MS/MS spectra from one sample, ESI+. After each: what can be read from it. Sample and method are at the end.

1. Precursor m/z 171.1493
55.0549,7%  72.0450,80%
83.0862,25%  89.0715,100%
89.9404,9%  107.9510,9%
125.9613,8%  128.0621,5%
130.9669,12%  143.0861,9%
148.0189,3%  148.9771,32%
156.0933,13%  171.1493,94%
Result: Tentatively 3-Cyclohexyl-1,1-dimethylurea, CN(C)C(=O)NC1CCCCC1 (C9H18N2O, [M+H]+). RT = 348 s.
Peak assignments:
55.0549 C4H7+
72.0450 C3H6NO+ (loss of C6H13N)
83.0862 C6H11+ (loss of C3H8N2O)
89.0715 C3H9N2O+ (loss of C6H10)
171.1493 C9H19N2O+ (precursor)
Structure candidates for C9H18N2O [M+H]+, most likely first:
55% 3-Cyclohexyl-1,1-dimethylurea, CN(C)C(=O)NC1CCCCC1
45% not listed

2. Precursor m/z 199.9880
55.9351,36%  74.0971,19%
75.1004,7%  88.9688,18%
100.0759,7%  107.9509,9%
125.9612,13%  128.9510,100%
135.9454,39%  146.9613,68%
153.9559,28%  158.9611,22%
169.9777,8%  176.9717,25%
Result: Reads as inorganic or metal-containing ion. RT = 352 s

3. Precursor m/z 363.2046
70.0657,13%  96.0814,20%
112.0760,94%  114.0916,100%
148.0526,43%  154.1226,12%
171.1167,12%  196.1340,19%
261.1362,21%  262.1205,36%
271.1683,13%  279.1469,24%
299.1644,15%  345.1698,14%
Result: Fragments with one fitting formula: 114.0916 C6H12NO+, 112.0760 C6H10NO+, 96.0814 C6H10N+, 70.0657 C4H8N+. RT = 352 s

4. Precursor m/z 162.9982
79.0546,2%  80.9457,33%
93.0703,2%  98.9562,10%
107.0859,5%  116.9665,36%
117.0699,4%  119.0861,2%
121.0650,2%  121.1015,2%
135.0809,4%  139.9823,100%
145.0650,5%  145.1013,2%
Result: Reads as inorganic or metal-containing ion. A better scan would help confirm this. RT = 352 s

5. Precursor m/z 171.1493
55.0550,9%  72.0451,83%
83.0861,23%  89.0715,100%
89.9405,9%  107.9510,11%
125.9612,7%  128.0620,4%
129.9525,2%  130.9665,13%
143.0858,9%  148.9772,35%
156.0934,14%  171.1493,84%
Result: Tentatively 3-Cyclohexyl-1,1-dimethylurea, CN(C)C(=O)NC1CCCCC1 (C9H18N2O, [M+H]+). RT = 353 s.
Peak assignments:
55.0550 C4H7+
72.0451 C3H6NO+ (loss of C6H13N)
83.0861 C6H11+ (loss of C3H8N2O)
89.0715 C3H9N2O+ (loss of C6H10)
171.1493 C9H19N2O+ (precursor)
Structure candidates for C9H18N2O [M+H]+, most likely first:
55% 3-Cyclohexyl-1,1-dimethylurea, CN(C)C(=O)NC1CCCCC1
45% not listed

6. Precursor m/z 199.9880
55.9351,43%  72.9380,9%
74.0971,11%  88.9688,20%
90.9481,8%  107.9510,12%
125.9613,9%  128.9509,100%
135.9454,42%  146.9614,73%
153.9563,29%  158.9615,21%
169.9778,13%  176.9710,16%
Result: Reads as inorganic or metal-containing ion. RT = 358 s

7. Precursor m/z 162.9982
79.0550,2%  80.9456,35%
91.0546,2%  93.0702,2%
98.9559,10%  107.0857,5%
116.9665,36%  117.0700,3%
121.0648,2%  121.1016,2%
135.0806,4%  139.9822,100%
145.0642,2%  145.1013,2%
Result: Reads as inorganic or metal-containing ion. RT = 358 s

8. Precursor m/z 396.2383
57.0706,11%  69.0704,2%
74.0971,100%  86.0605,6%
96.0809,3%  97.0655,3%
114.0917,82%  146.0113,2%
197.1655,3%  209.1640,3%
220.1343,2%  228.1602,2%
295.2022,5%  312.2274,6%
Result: Best ion formula, uncertain: C21H34NO6+. A better scan would help confirm this. RT = 363 s.
Peak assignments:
57.0706 C4H9+
74.0971 C4H12N+
86.0605 C4H8NO+
114.0917 C6H12NO+

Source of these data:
Source given for the study: environmental samples
MS platform: Q Exactive HF
Preparation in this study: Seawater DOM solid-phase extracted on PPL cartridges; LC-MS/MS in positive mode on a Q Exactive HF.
Extract: PPL solid-phase extraction
Method: LC-MS/MS positive mode, Q Exactive HF
Setting: incubation experiment E2
Material: seawater dissolved organic matter
Study: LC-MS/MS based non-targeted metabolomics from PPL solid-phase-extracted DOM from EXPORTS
